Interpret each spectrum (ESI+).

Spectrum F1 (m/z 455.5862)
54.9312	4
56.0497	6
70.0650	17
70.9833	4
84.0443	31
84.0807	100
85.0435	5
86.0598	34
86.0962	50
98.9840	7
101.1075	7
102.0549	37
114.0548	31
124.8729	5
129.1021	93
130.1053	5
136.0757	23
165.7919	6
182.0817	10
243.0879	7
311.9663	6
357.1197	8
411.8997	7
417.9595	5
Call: Low-mass fragments fit 114.0548 C5H8NO2+, 102.0549 C4H8NO2+, 101.1075 C5H13N2+, 86.0962 C5H12N+, 86.0598 C4H8NO+, 84.0807 C5H10N+, 84.0443 C4H6NO+, 70.0650 C4H8N+, 56.0497 C3H6N+. No confident formula. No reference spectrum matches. RT 220 s.

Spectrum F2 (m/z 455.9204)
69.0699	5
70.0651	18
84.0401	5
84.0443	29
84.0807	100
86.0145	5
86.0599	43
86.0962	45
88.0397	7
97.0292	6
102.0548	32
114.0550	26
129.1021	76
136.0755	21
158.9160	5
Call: Low-mass fragments fit 114.0550 C5H8NO2+, 102.0548 C4H8NO2+, 88.0397 C3H6NO2+, 86.0962 C5H12N+, 86.0599 C4H8NO+, 84.0807 C5H10N+, 84.0443 C4H6NO+, 70.0651 C4H8N+, 69.0699 C5H9+. No confident formula. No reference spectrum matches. RT 220 s.

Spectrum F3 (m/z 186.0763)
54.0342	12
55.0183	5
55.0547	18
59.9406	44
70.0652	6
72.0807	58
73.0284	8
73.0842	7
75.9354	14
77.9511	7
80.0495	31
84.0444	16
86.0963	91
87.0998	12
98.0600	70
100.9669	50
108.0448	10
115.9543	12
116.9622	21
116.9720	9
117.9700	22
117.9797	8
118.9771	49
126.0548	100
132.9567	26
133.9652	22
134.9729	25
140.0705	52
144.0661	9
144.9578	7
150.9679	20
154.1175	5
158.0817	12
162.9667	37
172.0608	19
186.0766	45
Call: Ion formula probably C8H12NO4+. Estimated probability 0.54. RT 221 s.
Peaks:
186.0766 precursor
172.0608 C7H10NO4+ (loss of CH2)
158.0817 C7H12NO3+ (loss of CO)
144.0661 C6H10NO3+ (loss of C2H2O)
140.0705 C7H10NO2+ (loss of CH2O2)
126.0548 C6H8NO2+ (loss of C2H4O2)
108.0448 C6H6NO+ (loss of C2H6O3)
98.0600 C5H8NO+ (loss of C3H4O3)
86.0963 C5H12N+ (loss of C3O4)
84.0444 C4H6NO+
80.0495 C5H6N+
73.0284 C3H5O2+
72.0807 C4H10N+
70.0652 C4H8N+
55.0547 C4H7+
55.0183 C3H3O+
54.0342 C3H4N+

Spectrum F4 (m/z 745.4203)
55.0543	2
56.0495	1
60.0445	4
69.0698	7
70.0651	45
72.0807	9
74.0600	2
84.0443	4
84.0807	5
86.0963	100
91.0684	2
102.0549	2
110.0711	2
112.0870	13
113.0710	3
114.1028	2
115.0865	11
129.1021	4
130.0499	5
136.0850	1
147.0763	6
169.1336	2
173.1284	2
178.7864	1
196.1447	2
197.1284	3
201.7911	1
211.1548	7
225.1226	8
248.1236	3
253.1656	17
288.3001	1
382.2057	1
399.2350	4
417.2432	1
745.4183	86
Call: Ion formula probably C31H57N10O11+. Estimated probability 0.57. RT 223 s.
Peaks:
745.4183 precursor
253.1656 C12H21N4O2+
225.1226 C11H17N2O3+
211.1548 C10H19N4O+
147.0763 C5H11N2O3+
130.0499 C5H8NO3+
115.0865 C5H11N2O+
112.0870 C5H10N3+
86.0963 C5H12N+
84.0807 C5H10N+
84.0443 C4H6NO+
72.0807 C4H10N+
70.0651 C4H8N+
69.0698 C5H9+

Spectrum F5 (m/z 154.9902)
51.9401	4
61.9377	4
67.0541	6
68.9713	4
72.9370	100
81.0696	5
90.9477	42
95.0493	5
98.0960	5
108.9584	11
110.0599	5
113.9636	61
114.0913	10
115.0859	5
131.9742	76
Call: Reads as inorganic or metal-containing ion. Estimated probability 0.80. RT 226 s.

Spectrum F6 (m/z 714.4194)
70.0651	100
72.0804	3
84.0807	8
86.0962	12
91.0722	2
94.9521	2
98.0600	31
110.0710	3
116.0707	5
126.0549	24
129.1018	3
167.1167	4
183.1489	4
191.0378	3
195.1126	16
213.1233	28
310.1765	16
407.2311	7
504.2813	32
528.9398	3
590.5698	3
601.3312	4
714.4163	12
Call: Low-mass fragments fit 126.0549 C6H8NO2+, 116.0707 C5H10NO2+, 98.0600 C5H8NO+, 86.0962 C5H12N+, 84.0807 C5H10N+, 70.0651 C4H8N+. No confident formula. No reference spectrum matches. RT 228 s.

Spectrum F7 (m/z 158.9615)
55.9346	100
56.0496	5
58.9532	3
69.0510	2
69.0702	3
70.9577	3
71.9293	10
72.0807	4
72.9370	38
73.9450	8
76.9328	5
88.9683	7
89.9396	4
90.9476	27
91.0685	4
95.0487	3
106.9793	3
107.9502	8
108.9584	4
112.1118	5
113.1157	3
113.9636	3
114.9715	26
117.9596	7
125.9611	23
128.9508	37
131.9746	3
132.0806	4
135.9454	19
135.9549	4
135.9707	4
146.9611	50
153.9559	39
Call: Reads as inorganic or metal-containing ion. Estimated probability 0.80. RT 228 s.

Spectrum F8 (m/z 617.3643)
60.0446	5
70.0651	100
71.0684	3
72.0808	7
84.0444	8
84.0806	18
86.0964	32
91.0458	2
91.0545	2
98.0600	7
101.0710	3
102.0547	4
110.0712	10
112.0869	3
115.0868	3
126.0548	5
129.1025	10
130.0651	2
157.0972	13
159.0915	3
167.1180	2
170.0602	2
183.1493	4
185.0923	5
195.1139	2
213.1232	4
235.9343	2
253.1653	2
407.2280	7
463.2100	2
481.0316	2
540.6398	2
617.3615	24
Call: Likely formula C31H48N6O7 ([M+H]+, ion C31H49N6O7+). Estimated probability 0.76. RT 229 s.
Possible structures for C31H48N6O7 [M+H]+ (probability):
16% CC(C)CC(N)C(=O)N1CCCC1C(=O)N1CCCC1C(=O)N1CCCC1C(=O)N1CCCC1C(=O)N1CCCC1C(=O)O
9% CCC(C)C(N)C(=O)N1CCCC1C(=O)N1CCCC1C(=O)N1CCCC1C(=O)N1CCCC1C(=O)N1CCCC1C(=O)O (in silico)
4% CCC(C)C(N)C(=O)N1CCCC1C(=O)N1CCCC1C(=O)NC(CCCCN)C(=O)NC(Cc1ccc(O)cc1)C(=O)O
71% other
Peaks:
617.3615 precursor
407.2280 C20H31N4O5+
185.0923 C8H13N2O3+
183.1493 C10H19N2O+
157.0972 C7H13N2O2+
126.0548 C6H8NO2+
110.0712 C5H8N3+
98.0600 C5H8NO+
86.0964 C5H12N+
84.0806 C5H10N+
84.0444 C4H6NO+
72.0808 C4H10N+
70.0651 C4H8N+
60.0446 C2H6NO+

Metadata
Sample origin: Mus musculus
Instrument: Q Exactive
Run details: extract: 70% methanol; material: liver
Study: BAAT knockout mouse metabolome
